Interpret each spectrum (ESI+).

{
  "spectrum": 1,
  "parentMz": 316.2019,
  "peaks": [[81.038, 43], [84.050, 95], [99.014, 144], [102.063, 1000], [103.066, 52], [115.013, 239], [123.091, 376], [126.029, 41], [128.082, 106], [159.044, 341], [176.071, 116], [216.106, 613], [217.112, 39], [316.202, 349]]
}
Low-mass fragments fit 128.082 C5H10N3O+, 123.091 C7H11N2+. RT = 0.3 min

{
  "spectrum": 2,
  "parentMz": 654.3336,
  "peaks": [[147.094, 40], [337.016, 131], [393.082, 172], [394.083, 46], [469.115, 37], [525.178, 250], [526.184, 76], [527.187, 23], [581.243, 1000, "C29H43O8P2+ (C4H11N lost)"], [582.246, 348], [583.249, 68], [637.306, 681, "C33H51O8P2+ (NH3 lost)"], [638.309, 230], [639.311, 55]]
}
Ion formula probably C33H54NO8P2+. The call may need more than this one scan. RT = 4.9 min.
Ranked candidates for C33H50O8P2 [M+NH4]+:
  CC(C)(C)c1ccc(OP2(=O)OCC3(CO2)COP(=O)(Oc2ccc(C(C)(C)C)cc2C(C)(C)C)OC3)c(C(C)(C)C)c1, p=34%
  none of these, p=66%

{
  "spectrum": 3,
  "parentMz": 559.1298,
  "peaks": [[73.015, 60], [225.030, 59], [284.998, 60], [286.995, 80], [301.051, 55], [356.060, 54], [357.062, 123, "C17H11ClN6Na+"], [559.130, 1000, "precursor"]]
}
Ion formula probably C26H25ClN6NaO3S+. This scan alone may not settle the call. RT = 5.0 min.
Ranked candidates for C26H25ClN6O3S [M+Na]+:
  N#CCCN(C1CCCC1)S(=O)(=O)c1ccc(Nc2ncc3c(n2)-c2ccc(Cl)cc2NC(=O)C3)cc1, p=8%
  [C-]#[N+]CCN(C1CCCC1)S(=O)(=O)c1ccc(Nc2ncc3c(n2)-c2ccc(Cl)cc2NC(=O)C3)cc1, p=3%
  none of these, p=89%

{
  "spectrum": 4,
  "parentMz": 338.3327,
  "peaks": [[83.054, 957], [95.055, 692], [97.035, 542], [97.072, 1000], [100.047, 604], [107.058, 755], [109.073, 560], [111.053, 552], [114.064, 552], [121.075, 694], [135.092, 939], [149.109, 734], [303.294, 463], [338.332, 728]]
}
Precursor loses H2O + NH3 to 303.294. Low-mass fragments fit 135.092 C8H11N2+. RT = 5.9 min

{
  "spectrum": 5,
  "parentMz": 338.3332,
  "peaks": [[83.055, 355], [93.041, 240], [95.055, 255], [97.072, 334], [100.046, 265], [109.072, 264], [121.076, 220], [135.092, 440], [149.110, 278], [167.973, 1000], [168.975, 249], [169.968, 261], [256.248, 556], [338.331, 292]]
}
Low-mass fragments fit 135.092 C8H11N2+, 121.076 C7H9N2+. RT = 6.6 min

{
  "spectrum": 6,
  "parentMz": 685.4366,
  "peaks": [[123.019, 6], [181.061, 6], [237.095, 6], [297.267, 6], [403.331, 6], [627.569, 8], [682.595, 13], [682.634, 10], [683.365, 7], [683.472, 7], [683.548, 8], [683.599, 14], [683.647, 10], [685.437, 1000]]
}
The ion is C42H63NaO4P+. This ion alone may not settle the call. RT = 7.9 min

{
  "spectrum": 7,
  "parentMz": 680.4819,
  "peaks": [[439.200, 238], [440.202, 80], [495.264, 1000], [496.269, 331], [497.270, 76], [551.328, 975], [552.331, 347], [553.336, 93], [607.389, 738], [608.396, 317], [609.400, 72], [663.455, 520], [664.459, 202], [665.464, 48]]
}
Ion formula probably C42H67NO4P+. RT = 8.1 min

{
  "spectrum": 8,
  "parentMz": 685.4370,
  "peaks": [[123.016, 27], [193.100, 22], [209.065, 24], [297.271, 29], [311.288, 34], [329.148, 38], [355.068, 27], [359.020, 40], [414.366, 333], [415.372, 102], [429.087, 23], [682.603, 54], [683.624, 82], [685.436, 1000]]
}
The ion is C42H63NaO4P+. This ion alone may not settle the call. RT = 8.5 min

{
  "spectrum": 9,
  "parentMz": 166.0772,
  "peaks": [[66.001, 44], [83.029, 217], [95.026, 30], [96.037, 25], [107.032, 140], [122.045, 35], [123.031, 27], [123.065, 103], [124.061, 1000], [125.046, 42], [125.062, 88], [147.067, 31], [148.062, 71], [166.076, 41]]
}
No annotation. RT = 9.4 min

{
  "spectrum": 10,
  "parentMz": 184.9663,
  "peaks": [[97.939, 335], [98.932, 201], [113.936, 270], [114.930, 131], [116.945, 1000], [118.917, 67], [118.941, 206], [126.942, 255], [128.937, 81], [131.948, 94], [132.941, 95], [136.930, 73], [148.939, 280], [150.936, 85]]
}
Likely inorganic or metal-containing ion. RT = 9.9 min

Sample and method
Mass spectrometer: impact HD
Run type: pooled QC
Dataset: Moorena bouillonii extracts
MassIVE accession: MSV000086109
